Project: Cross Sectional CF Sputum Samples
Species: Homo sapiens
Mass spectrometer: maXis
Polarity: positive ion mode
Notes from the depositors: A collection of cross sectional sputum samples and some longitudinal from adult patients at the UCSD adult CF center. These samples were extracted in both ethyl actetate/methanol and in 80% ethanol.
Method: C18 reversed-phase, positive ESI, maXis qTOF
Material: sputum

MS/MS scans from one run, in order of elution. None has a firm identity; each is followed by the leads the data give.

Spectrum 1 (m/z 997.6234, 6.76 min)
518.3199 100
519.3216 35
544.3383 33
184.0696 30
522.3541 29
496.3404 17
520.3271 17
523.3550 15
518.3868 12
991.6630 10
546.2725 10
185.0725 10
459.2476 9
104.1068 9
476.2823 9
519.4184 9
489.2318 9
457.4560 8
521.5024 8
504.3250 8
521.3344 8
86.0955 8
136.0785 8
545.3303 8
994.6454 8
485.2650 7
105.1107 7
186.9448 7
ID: Fragments with one fitting formula: 104.1068 C5H14NO+, 86.0955 C5H12N+. No formula scored well. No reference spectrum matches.

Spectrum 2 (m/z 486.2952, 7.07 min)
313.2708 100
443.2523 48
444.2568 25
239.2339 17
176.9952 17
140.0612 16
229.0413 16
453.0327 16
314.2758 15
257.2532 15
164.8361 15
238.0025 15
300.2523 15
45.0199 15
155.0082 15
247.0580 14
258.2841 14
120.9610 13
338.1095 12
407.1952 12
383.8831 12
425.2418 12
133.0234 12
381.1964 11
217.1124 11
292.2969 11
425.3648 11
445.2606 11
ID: Best ion formula, uncertain: C23H46NNaO6P+. This scan alone may not settle the call.

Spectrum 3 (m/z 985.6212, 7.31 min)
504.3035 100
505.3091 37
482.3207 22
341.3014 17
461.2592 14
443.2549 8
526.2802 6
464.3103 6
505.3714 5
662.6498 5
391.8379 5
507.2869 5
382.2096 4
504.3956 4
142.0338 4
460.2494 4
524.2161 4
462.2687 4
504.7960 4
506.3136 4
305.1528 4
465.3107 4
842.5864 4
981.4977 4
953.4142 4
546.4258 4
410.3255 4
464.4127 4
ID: Best ion formula, uncertain: C46H96N2NaO14P2+.
Assigned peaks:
- 142.0338 = C2H8NO6+

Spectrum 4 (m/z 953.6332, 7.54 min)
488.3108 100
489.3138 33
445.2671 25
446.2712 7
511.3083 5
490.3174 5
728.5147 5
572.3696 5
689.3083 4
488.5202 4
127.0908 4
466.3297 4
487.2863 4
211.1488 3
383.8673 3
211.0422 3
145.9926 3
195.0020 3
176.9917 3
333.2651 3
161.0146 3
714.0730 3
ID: Tentatively the lipid LPE O-18:1 (C23H48NO6P, [2M+Na]+). This ion alone may not settle the call.
Assigned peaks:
- 572.3696 = C28H56NNaO7P+

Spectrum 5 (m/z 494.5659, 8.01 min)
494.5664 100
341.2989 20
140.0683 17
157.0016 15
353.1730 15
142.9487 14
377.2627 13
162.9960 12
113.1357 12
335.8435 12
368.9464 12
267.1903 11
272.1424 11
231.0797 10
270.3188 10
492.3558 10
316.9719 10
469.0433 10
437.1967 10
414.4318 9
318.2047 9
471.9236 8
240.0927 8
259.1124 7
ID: Best ion formula, uncertain: C34H72N+. This scan alone may not settle the call. Much of the strong signal is not assigned to this ion.

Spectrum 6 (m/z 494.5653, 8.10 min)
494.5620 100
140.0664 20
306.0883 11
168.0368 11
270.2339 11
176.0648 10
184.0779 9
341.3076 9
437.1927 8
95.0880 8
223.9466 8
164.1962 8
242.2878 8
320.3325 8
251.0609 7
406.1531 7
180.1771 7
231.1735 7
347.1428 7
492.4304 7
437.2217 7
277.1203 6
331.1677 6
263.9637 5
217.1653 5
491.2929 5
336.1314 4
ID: Best ion formula, uncertain: C34H72N+.

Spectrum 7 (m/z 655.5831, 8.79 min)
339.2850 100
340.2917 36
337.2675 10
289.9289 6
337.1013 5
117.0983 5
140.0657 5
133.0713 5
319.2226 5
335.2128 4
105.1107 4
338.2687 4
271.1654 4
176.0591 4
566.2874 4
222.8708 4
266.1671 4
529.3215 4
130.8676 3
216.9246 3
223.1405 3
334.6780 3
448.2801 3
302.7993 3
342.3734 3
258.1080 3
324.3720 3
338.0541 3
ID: Best ion formula, uncertain: C38H80NaO6+. This scan alone may not settle the call.
Assigned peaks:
- 339.2850 = C19H40NaO3+

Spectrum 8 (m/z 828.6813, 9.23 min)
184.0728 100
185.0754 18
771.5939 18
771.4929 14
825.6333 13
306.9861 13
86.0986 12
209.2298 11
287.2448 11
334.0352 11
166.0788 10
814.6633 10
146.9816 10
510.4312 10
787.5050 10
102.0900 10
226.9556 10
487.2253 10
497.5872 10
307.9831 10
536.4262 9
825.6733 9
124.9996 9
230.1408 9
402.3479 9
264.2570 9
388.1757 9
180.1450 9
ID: Likely formula C48H94NO7P ([M+H]+, ion C48H95NO7P+).
Assigned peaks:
- 814.6633 = C47H93NO7P+ (CH2 lost)
- 510.4312 = C27H61NO5P+
- 184.0728 = C5H15NO4P+
- 124.9996 = C2H6O4P+

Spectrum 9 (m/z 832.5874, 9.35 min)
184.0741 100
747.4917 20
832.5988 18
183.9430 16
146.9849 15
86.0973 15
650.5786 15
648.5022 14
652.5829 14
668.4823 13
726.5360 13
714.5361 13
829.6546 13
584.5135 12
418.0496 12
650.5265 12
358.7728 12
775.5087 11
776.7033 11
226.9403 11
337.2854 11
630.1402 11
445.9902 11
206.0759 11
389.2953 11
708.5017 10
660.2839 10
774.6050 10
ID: Best ion formula, uncertain: C48H83NO8P+.
Assigned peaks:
- 747.4917 = C43H72O8P+ (C5H11N lost)
- 726.5360 = C45H75O5P+•
- 668.4823 = C41H67NO4P+
- 584.5135 = C35H71NO3P+
- 337.2854 = C18H42O3P+
- 184.0741 = C5H15NO4P+
- 146.9849 = C4H4O4P+
- 86.0973 = C5H12N+

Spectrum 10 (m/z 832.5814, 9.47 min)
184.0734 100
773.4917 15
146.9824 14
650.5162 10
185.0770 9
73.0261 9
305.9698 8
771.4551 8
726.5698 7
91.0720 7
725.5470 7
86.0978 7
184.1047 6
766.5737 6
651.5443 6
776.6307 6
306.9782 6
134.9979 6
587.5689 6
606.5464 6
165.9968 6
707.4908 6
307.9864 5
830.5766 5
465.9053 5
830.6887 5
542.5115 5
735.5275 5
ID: Likely formula C48H82NO8P ([M+H]+, ion C48H83NO8P+). Class: Glycerophospholipids.
Assigned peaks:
- 766.5737 = C44H81NO7P+ (C4H2O lost)
- 735.5275 = C43H76O7P+ (C5H7NO lost)
- 725.5470 = C42H78O7P+
- 651.5443 = C40H76O4P+
- 606.5464 = C38H72NO4+
- 542.5115 = C33H68NO4+
- 184.0734 = C5H15NO4P+

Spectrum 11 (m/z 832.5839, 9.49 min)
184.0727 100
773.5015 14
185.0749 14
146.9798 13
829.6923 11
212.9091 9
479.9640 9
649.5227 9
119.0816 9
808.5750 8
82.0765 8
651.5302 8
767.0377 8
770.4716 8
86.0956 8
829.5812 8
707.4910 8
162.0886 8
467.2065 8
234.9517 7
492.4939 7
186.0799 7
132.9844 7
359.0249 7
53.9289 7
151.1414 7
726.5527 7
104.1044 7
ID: Probably PC 40:7, C48H82NO8P, as [M+H]+.
Assigned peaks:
- 184.0727 = C5H15NO4P+
- 86.0956 = C5H12N+

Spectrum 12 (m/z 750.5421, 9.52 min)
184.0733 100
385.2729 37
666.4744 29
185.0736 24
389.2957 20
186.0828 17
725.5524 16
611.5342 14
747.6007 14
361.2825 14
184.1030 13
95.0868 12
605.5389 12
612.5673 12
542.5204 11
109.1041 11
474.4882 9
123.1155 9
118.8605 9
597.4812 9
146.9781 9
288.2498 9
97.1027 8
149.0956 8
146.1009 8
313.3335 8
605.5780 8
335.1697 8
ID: Best ion formula, uncertain: C43H77NO7P+. Class: Glycerophospholipids.
Assigned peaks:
- 666.4744 = C42H67O4P+•
- 184.0733 = C5H15NO4P+
- 149.0956 = C10H13O+

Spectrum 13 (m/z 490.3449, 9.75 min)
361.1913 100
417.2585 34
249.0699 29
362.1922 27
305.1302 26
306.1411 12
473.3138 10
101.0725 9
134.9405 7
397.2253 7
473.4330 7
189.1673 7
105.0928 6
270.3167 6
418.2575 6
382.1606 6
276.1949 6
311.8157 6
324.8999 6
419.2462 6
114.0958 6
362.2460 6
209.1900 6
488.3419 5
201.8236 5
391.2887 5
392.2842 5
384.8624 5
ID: Best ion formula, uncertain: C31H44N3O2+. This scan alone may not settle the call.
Assigned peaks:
- 473.3138 = C31H41N2O2+ (NH3 lost)
- 362.2460 = C25H32NO+
- 361.1913 = C23H25N2O2+
- 305.1302 = C19H17N2O2+
- 276.1949 = C17H26NO2+
- 209.1900 = C14H25O+

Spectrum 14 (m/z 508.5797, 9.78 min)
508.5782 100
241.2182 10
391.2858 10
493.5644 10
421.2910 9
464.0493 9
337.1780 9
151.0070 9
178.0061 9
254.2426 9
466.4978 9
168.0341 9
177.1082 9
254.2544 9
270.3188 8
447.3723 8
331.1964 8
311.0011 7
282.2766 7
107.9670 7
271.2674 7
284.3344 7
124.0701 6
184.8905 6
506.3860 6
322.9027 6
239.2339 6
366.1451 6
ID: Best ion formula, uncertain: C35H74N+. This scan alone may not settle the call.

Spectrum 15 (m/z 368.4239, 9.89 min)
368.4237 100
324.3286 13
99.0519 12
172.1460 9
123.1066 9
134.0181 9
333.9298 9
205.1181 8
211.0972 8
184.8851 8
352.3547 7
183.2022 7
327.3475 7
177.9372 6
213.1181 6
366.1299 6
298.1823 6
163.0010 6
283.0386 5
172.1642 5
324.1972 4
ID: Best ion formula, uncertain: C25H54N+. This scan alone may not settle the call.
